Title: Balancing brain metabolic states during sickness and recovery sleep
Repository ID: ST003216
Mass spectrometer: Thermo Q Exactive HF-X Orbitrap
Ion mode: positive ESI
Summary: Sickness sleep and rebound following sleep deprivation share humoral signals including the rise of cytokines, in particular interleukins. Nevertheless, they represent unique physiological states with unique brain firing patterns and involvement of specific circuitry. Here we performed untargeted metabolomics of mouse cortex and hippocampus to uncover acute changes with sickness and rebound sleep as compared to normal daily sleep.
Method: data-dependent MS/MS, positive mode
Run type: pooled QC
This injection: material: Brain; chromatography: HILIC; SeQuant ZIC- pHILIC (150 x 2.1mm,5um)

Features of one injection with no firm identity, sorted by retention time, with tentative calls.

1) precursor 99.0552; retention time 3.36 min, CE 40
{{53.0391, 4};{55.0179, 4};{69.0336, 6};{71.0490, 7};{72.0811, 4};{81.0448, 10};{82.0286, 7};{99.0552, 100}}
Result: The ion is C4H7N2O+. The spectrum may be mixed.

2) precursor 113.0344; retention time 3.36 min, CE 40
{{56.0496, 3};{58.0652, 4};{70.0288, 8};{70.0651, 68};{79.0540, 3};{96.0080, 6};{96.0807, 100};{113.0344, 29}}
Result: The ion is C4H5N2O2+. Some main peaks are unassigned, so the spectrum may be mixed. The spectrum may be mixed.

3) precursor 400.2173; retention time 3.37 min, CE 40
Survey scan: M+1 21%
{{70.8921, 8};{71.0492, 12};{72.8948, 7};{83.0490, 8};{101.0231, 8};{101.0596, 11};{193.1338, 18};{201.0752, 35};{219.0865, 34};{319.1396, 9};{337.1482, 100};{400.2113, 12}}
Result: Fragments with one fitting formula: 101.0596 C5H9O2+, 101.0231 C4H5O3+, 83.0490 C5H7O+, 71.0492 C4H7O+.

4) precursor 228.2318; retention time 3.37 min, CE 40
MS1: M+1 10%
{{55.0543, 3} C4H7+;{57.0698, 3} C4H9+;{62.0600, 5} C2H8NO+;{67.0542, 4} C5H7+;{69.0333, 4} C4H5O+;{69.0698, 19} C5H9+;{83.0851, 5} C6H11+;{95.0850, 4} C7H11+;{97.1009, 3} C7H13+;{109.1010, 3} C8H13+;{129.0712, 6};{175.1479, 4};{182.1169, 7};{183.1122, 5};{210.1119, 19};{228.2317, 100} C14H30NO+ (precursor)}
Result: Tentative composition C14H30NO+.

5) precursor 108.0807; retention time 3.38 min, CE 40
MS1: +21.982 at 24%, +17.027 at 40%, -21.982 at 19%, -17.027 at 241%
{{80.0492, 7} C5H6N+ (loss of C2H4);{93.0573, 8} C6H7N+•;{96.0442, 2};{108.0806, 100} C7H10N+ (precursor)}
Result: Ion C7H10N+, likely [M+H]+ of C7H9N; structure open.
Ranked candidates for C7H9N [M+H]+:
  0.17 3-ethylpyridine, CCc1cccnc1
  0.10 2-ethylpyridine, CCc1ccccn1
  0.05 4-Methylaniline, Cc1ccc(N)cc1
  0.04 4-ethylpyridine, CCc1ccncc1
  0.03 o-Toluidine, Cc1ccccc1N
  0.61 other

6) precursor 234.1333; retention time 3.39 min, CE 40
{{55.0543, 6} C4H7+;{83.0490, 6} C5H7O+;{101.0597, 5} C5H9O2+;{111.0440, 24} C6H7O2+;{112.0729, 21};{129.0543, 6} C6H9O3+;{144.9929, 100};{155.0702, 29} C8H11O3+ (loss of C2H9NO2);{173.0806, 31} C8H13O4+ (loss of C2H7NO);{199.0973, 5};{217.1067, 86} C10H17O5+ (loss of NH3)}
Result: The ion is C10H20NO5+. The spectrum may be mixed.

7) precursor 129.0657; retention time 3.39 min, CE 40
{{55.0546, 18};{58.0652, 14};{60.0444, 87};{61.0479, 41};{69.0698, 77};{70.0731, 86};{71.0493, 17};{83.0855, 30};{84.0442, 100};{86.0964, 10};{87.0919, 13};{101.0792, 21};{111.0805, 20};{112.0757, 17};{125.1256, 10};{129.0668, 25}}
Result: The ion is C5H9N2O2+. The spectrum may be mixed.

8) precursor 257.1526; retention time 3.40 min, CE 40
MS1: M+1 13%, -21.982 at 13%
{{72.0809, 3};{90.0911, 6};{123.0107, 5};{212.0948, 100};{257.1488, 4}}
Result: Precursor loses C2H7N to 212.0948. Fragments with one fitting formula: 90.0911 C4H12NO+.

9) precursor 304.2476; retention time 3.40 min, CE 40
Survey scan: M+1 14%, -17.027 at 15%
{{51.0593, 6};{55.0544, 6} C4H7+;{69.0698, 46} C5H9+;{85.0285, 18} C4H5O2+;{111.1166, 100} C8H15+;{123.0093, 6};{155.9507, 6};{183.2308, 5};{199.1688, 27} C12H23O2+;{229.1147, 14};{286.1327, 7}}
Result: Likely 2,2,4-Trimethyl-1,3-pentadienol diisobutyrate, CC(C)C(=O)OCC(C)(C)C(OC(=O)C(C)C)C(C)C or a close isomer (C16H30O4, [M+NH4]+).
Ranked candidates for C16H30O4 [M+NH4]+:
  0.44 2,2,4-Trimethyl-1,3-pentadienol diisobutyrate, CC(C)C(=O)OCC(C)(C)C(OC(=O)C(C)C)C(C)C
  0.56 other

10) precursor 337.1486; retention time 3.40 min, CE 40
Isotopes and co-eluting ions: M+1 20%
{{55.0544, 3};{71.0490, 38} C4H7O+;{73.0282, 3};{83.0490, 37} C5H7O+;{101.0232, 20} C4H5O3+;{101.0597, 12} C5H9O2+;{171.0645, 7} C8H11O4+;{201.0756, 100} C9H13O5+;{219.0867, 5} C9H15O6+;{232.2184, 5};{319.1382, 15} C14H23O8+ (loss of H2O);{337.1481, 37} C14H25O9+ (precursor)}
Result: Ion C14H25O9+, likely [M+H]+ of C14H24O9; structure open.
Ranked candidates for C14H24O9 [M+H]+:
  0.16 O=C(CCC(=O)OCC1(CO)COC1)OCC(CO)(CO)CO (in silico)
  0.84 other

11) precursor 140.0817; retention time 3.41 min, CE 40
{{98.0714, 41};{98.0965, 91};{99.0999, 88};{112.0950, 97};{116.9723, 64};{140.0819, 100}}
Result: The ion is C6H10N3O+. Another ion of the same compound would help confirm this. The spectrum may be mixed.

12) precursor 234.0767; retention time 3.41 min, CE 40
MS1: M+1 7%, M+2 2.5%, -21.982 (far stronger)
{{83.0488, 4} C5H7O+;{89.0597, 3};{101.0595, 6} C5H9O2+;{111.0439, 17} C6H7O2+;{112.0732, 15} C4H11NNaO+;{144.9928, 76} C3H6NaO3S+ (loss of C4H11NO);{155.0702, 17};{173.0808, 21};{178.1213, 2};{199.0954, 4};{217.0838, 4};{217.1067, 59};{234.0764, 100} C7H17NNaO4S+ (precursor)}
Result: Ion C7H17NNaO4S+, likely [M+Na]+ of C7H17NO4S; structure open.
Ranked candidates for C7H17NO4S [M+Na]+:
  0.35 C[N+](C)(CCO)CCCS(=O)(=O)[O-]
  0.65 other

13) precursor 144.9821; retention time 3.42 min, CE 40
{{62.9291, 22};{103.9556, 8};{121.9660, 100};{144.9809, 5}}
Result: Likely inorganic or metal-containing ion.

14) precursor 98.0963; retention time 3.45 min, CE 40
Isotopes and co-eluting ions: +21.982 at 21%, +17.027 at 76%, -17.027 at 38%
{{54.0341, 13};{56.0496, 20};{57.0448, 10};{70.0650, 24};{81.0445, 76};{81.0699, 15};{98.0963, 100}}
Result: Ion C6H12N+, likely [M+H]+ of C6H11N; structure open.

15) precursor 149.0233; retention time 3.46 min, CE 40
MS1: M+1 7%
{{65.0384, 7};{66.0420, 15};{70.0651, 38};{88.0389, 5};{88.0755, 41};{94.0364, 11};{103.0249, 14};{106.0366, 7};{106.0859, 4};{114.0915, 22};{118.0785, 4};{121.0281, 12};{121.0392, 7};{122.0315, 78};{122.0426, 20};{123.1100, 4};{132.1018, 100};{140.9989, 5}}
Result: Precursor loses CO to 121.0281. Fragments with one fitting formula: 88.0389 C3H6NO2+, 70.0651 C4H8N+. Often a marker: 70.0651 (proline immonium); isomers are possible.

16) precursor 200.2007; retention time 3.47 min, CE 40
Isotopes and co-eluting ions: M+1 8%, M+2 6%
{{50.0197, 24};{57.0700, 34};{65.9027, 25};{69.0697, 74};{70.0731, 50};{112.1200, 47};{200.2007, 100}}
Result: Tentative composition C12H26NO+. The call may need more than this one scan.

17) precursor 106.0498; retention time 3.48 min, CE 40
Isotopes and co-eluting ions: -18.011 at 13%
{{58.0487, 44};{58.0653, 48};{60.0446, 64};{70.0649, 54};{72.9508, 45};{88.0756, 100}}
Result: The ion is C3H8NO3+.

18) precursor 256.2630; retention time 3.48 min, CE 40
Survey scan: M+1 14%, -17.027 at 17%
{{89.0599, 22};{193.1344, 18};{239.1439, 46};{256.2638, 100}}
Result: Tentative composition C16H34NO+. May be an in-source fragment.

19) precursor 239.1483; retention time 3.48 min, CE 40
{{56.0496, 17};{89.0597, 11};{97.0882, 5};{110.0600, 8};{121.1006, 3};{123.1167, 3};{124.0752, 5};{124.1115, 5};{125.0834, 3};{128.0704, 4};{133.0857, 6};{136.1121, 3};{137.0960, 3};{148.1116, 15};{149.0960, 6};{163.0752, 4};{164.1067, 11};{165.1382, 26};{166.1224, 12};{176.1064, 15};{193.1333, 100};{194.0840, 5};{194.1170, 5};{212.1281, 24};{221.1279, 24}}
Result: Fragments with one fitting formula: 166.1224 C10H16NO+, 165.1382 C10H17N2+, 164.1067 C10H14NO+, 149.0960 C10H13O+, 133.0857 C6H13O3+, 124.1115 C8H14N+, 110.0600 C6H8NO+, 89.0597 C4H9O2+, 56.0496 C3H6N+. The spectrum may be mixed.
